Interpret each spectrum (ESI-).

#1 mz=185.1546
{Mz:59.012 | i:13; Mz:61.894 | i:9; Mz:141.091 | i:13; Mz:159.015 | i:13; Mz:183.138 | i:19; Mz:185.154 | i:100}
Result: Best ion formula, uncertain: C11H21O2-. The spectrum may be mixed. Retention 154 s. Energy setting: 24.

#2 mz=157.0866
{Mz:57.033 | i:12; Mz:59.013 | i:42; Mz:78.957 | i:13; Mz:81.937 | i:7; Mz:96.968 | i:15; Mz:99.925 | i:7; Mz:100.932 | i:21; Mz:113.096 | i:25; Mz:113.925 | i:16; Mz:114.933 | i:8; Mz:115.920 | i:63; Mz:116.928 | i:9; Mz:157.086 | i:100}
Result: Neutral losses: CO2 to 113.096. The spectrum may be mixed. Retention 156 s. Energy setting: 24.

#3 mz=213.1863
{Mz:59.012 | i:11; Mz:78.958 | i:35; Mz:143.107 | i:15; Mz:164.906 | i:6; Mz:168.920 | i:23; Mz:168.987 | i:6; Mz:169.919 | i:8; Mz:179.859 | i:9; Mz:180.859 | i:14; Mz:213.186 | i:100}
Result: Best ion formula, uncertain: C13H25O2-. This scan alone may not settle the call. The spectrum may be mixed. Retention 160 s. Energy setting: 24.

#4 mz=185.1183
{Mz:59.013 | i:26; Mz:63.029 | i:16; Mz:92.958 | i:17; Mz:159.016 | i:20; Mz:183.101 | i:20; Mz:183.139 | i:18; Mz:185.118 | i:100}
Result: Best ion formula, uncertain: C10H17O3-. This scan alone may not settle the call. The spectrum may be mixed. Retention 160 s. Energy setting: 24.

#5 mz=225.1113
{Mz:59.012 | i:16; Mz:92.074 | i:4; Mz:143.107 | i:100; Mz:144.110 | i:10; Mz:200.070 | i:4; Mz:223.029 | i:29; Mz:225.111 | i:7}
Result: Formula candidates: C12H17O4-, score 0.44. The spectrum may be mixed. Retention 161 s. Energy setting: 24.

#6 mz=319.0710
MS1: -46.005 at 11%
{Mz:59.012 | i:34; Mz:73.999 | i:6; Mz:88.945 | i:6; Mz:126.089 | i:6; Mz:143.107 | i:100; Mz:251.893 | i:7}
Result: Unassigned. Retention 161 s. Energy setting: 24.

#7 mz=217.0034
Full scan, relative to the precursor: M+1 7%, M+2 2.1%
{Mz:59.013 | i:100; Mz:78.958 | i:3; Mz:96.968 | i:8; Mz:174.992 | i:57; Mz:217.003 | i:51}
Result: Formula candidates: C5H5N4O4S-, score 0.50; C4H11O6P2-, score 0.45. The first would be C5H6N4O4S as [M-H]-. Neutral losses: C2H2O to 174.992. Retention 162 s. Energy setting: 24.

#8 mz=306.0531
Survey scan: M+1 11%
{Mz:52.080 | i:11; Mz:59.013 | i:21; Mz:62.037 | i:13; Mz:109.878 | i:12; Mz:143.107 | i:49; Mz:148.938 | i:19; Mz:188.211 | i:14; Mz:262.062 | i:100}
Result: Neutral losses: CO2 to 262.062. Retention 162 s. Energy setting: 24.

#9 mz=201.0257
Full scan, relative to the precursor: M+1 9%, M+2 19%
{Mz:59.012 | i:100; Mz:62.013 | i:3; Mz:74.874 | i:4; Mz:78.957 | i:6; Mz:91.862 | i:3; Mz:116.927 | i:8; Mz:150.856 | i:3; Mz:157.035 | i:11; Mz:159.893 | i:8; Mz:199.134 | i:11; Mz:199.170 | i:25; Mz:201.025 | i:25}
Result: Formula candidates: C5H5N4O5-, score 0.11. Neutral losses: CO2 to 157.035. Retention 163 s. Energy setting: 24.

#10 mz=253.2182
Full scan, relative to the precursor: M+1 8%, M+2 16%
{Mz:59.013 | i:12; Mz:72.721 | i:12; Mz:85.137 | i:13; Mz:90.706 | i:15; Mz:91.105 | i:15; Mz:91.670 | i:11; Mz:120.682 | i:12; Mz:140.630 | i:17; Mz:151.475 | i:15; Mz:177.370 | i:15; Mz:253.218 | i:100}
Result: Best ion formula, uncertain: C16H29O2-. This scan alone may not settle the call. Some main peaks are unassigned, so the spectrum may be mixed. Retention 165 s. Energy setting: 24.

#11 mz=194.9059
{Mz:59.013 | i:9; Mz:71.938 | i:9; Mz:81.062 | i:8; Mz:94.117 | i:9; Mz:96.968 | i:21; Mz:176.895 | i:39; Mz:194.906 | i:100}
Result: Likely inorganic or metal-containing ion. Retention 169 s. Energy setting: 24.

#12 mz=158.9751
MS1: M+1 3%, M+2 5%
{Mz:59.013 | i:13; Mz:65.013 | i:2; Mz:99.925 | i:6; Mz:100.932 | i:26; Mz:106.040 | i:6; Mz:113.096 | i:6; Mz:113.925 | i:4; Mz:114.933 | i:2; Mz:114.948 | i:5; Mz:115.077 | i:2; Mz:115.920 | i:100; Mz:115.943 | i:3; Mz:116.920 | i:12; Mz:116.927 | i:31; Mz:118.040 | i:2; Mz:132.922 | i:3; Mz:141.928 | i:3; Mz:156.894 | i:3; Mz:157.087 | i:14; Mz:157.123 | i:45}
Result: Likely inorganic or metal-containing ion. Retention 170 s. Energy setting: 24.

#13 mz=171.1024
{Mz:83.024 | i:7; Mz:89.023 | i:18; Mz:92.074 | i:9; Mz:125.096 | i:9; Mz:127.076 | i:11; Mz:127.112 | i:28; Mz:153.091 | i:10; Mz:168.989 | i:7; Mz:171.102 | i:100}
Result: The ion is C9H15O3-. The spectrum may be mixed. Retention 171 s. Energy setting: 24.

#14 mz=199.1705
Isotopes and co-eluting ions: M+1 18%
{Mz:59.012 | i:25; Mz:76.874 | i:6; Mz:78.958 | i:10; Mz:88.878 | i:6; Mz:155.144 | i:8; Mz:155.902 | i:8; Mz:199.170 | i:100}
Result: Best ion formula, uncertain: C12H23O2-. Retention 175 s. Energy setting: 24.
Peak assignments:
- 59.012: C2H3O2-
- 155.144: C10H19O- (loss of C2H4O)
- 199.170: precursor

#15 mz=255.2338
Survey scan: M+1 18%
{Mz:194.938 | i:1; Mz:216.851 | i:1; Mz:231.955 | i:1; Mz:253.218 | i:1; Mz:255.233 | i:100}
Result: Best ion formula, uncertain: C16H31O2-. Retention 180 s. Energy setting: 24.

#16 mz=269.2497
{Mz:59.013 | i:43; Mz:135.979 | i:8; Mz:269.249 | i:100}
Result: The ion is C17H33O2-. This scan alone may not settle the call. The spectrum may be mixed. Retention 184 s. Energy setting: 24.
Peak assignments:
- 59.013: C2H3O2-
- 269.249: precursor

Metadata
Sample origin: Homo sapiens
MS platform: Thermo Q Exactive Orbitrap
Sample: strain: K562; material: cultured cells; genotype: IFITM3 overexpression; chromatography: Reversed phase; ACQUITY UPLC HSS T3 (150 x 2.1mm,1.8um); group: K562 Oe-IFITM3
Project: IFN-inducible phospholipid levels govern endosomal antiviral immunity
